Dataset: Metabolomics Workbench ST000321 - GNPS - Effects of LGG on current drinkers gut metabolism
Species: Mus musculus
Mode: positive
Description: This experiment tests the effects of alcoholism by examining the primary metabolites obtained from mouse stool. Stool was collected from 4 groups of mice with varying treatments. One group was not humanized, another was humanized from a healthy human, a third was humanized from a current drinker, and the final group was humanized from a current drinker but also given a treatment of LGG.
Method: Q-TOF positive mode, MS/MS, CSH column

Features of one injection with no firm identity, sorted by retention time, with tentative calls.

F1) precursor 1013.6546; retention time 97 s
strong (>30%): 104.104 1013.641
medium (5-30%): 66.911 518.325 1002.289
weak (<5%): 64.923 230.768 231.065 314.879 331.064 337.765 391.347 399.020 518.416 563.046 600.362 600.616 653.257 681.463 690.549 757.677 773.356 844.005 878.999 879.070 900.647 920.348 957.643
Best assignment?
The ion is C48H100N2NaO14P2+. Another ion of the same compound would help confirm this.

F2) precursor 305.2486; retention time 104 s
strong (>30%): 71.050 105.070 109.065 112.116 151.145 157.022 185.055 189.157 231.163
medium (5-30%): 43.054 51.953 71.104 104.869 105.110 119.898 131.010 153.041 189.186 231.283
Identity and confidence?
Ion formula probably C20H33O2+. Some main peaks are unassigned, so the spectrum may be mixed.

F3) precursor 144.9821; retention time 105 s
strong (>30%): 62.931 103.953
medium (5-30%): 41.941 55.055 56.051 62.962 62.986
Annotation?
Likely inorganic or metal-containing ion. Confidence 0.80.

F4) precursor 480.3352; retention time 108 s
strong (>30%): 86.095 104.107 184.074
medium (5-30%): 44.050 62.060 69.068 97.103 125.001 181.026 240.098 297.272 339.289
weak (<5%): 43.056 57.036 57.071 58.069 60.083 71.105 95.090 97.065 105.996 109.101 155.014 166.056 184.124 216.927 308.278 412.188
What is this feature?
Small ions: 104.107 C5H14NO+, 86.095 C5H12N+, 62.060 C2H8NO+, 44.050 C2H6N+. Commonly read as 104.107 (choline), though other structures fit.

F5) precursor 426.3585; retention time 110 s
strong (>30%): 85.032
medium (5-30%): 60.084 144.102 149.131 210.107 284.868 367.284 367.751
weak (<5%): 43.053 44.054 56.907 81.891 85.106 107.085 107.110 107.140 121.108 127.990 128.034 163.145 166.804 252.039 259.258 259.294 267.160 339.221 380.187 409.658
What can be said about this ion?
The ion is C25H48NO4+. Some main peaks are unassigned, so the spectrum may be mixed.

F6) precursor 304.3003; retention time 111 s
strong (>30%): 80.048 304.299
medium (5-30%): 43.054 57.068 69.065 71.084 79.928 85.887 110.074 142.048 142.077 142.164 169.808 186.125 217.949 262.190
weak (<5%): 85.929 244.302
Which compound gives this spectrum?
The ion is C21H38N+.

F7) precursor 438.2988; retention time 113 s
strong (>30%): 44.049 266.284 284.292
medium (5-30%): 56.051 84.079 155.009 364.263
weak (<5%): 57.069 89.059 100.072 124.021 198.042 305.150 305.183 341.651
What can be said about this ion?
Ion formula probably C21H45NO6P+. This spectrum alone may not be enough to confirm it. Confidence 0.56.
Peak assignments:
- 44.049 C2H6N+
- 266.284 C18H36N+

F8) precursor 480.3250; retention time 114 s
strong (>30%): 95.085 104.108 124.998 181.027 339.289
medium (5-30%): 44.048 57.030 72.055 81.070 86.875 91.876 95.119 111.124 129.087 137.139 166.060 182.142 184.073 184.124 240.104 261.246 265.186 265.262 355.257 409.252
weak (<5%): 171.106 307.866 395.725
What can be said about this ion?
Small ions: 95.085 C7H11+, 81.070 C6H9+, 72.055 C2H6N3+.

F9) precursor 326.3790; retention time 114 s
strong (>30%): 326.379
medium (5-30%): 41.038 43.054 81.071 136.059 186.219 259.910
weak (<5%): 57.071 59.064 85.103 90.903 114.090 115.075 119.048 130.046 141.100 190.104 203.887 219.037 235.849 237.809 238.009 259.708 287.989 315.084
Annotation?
Ion formula probably C22H48N+.

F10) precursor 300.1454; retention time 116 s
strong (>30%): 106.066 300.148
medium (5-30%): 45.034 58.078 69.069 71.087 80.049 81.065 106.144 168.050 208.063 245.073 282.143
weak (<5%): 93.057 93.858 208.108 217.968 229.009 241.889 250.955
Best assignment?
Small ions: 106.066 C7H8N+, 80.049 C5H6N+, 69.069 C5H9+, 45.034 C2H5O+. Tentative formulas, best first: C14H22NO6+ 0.16.

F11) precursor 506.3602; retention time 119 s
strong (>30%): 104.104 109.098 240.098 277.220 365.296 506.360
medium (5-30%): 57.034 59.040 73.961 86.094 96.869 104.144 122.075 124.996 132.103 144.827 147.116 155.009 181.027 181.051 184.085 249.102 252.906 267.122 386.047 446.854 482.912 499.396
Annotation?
Ion formula probably C26H53NO6P+.

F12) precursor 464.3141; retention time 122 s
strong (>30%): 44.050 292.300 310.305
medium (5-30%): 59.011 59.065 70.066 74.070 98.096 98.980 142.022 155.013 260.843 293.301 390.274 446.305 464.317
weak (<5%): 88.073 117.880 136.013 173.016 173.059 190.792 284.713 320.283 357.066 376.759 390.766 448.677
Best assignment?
A weak lead: CAR 18:1, C25H47NO4, [M+K]+. Another ion of the same compound would help confirm this. Confidence 0.62.
Peak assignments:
- 44.050 C2H6N+
- 70.066 C4H8N+
- 98.096 C6H12N+
- 292.300 C20H38N+
- 464.317 C25H47KNO4+ precursor

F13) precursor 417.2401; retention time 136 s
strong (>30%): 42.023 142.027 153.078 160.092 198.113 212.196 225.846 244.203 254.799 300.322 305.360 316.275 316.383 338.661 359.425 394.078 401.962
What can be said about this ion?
Ion formula probably C23H38KO4+. Another ion of the same compound would help confirm this. Some main peaks are unassigned, so the spectrum may be mixed.

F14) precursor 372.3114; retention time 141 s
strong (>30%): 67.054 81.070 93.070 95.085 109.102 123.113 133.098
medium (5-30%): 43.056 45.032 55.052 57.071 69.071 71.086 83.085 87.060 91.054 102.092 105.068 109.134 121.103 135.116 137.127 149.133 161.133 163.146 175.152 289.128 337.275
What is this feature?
Ion C21H42NO4+, likely [M+NH4]+ of C21H38O4; structure open. Confidence 0.77.
Peak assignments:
- 67.054 C5H7+
- 69.071 C5H9+
- 71.086 C5H11+
- 81.070 C6H9+
- 83.085 C6H11+
- 91.054 C7H7+
- 93.070 C7H9+
- 95.085 C7H11+
- 109.102 C8H13+
- 135.116 C10H15+
- 149.133 C11H17+
- 161.133 C12H17+

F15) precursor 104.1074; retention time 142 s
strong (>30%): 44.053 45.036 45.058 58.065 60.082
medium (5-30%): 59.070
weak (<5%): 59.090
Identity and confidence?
The ion is C5H14NO+. Possibly formed in the source.
